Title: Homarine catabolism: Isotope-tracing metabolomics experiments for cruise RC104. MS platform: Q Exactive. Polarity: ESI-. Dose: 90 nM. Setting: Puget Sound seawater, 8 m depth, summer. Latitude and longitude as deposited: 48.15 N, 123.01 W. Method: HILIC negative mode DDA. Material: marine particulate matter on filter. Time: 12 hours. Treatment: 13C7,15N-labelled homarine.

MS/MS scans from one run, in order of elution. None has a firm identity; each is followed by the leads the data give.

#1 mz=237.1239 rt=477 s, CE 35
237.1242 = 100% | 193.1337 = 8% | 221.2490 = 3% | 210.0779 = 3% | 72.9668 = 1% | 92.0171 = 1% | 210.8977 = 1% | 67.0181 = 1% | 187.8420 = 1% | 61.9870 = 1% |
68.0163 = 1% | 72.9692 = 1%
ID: Tentative composition C12H17N2O3-. This scan alone may not settle the call.

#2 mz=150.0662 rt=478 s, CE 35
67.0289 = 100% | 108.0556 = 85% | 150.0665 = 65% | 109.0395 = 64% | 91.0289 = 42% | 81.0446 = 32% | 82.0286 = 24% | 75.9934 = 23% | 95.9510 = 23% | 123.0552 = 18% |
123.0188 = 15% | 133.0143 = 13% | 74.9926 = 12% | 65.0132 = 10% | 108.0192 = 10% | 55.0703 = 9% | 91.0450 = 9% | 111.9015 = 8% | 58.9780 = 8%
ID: Mass differences fit C2H2O to 108.0556. The spectrum may be mixed.

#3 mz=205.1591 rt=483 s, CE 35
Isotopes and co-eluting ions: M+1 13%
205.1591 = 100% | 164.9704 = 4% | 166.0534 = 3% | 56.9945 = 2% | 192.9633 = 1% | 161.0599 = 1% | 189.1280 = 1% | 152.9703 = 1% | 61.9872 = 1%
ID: Tentative composition C14H21O-. This scan alone may not settle the call.

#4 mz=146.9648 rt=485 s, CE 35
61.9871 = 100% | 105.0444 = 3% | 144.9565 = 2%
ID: Likely inorganic or metal-containing ion. This scan alone may not settle the call.

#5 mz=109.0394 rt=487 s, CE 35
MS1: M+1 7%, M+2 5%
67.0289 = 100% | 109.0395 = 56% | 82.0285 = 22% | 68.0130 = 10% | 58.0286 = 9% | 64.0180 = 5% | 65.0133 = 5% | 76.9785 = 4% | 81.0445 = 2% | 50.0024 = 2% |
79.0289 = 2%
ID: Mass differences fit HCN to 82.0285, C2H2O to 67.0289.

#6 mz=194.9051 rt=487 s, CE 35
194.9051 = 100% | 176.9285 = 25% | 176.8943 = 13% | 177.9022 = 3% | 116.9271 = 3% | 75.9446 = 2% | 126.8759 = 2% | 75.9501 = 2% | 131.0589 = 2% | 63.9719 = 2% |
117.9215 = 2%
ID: Likely inorganic or metal-containing ion.

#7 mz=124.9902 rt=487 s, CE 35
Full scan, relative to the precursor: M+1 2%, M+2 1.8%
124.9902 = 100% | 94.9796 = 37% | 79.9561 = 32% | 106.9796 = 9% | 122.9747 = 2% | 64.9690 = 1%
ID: Likely inorganic or metal-containing ion.

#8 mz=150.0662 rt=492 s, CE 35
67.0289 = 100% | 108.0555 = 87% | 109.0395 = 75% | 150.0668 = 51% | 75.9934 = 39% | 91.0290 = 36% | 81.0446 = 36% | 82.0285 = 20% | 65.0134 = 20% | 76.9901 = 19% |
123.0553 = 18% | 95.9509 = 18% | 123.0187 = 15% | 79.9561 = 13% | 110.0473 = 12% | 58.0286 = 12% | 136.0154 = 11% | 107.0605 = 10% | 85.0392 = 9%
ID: Mass differences fit HCN to 123.0553, C2H2O to 108.0555.

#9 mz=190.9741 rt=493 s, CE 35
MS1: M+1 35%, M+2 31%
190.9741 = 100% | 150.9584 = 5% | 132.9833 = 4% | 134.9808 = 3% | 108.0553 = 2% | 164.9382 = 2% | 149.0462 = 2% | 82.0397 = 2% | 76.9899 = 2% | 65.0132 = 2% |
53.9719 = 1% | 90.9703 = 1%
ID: Likely inorganic or metal-containing ion.

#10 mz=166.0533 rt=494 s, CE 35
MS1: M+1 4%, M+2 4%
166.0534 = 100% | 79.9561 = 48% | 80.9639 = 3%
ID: Likely inorganic or metal-containing ion. This scan alone may not settle the call.

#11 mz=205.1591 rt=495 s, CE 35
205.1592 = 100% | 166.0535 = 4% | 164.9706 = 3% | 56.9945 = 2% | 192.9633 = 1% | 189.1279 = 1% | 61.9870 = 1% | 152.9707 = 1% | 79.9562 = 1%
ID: Tentative composition C14H21O-. This scan alone may not settle the call.

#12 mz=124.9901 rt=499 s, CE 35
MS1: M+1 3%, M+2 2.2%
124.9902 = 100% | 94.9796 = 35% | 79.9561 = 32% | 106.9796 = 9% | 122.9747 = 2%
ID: Likely inorganic or metal-containing ion.

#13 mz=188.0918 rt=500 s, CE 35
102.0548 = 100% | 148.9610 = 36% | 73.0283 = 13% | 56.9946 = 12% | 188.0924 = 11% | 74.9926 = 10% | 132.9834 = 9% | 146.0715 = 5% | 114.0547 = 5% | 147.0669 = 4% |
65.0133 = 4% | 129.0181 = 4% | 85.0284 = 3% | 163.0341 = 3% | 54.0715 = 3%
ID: Likely formula C8H15NO4 ([M-H]-, ion C8H14NO4-).

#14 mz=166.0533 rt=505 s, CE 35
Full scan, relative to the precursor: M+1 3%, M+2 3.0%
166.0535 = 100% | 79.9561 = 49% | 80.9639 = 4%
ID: Likely inorganic or metal-containing ion.

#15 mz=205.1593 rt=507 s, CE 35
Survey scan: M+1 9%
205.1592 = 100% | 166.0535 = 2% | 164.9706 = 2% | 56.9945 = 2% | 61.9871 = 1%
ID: Tentative composition C14H21O-. This scan alone may not settle the call.

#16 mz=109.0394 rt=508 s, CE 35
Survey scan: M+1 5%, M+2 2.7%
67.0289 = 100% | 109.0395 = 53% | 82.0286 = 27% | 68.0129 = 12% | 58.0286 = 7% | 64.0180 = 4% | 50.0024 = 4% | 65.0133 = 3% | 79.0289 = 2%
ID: Mass differences fit HCN to 82.0286, C2H2O to 67.0289.

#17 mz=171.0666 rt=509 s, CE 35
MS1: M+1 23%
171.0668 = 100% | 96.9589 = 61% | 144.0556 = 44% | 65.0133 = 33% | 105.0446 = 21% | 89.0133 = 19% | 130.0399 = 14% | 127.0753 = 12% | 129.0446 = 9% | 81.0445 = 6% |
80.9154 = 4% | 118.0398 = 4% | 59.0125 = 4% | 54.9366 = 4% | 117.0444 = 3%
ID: Composition C9H7N4-; not identified further. May be an in-source fragment.

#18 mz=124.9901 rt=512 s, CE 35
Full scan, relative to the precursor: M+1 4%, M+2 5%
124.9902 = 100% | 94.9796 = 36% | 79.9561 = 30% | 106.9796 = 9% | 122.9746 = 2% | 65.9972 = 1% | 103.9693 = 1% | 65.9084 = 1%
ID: Likely inorganic or metal-containing ion.

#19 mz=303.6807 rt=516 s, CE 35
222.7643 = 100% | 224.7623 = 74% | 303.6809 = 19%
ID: Likely inorganic or metal-containing ion.
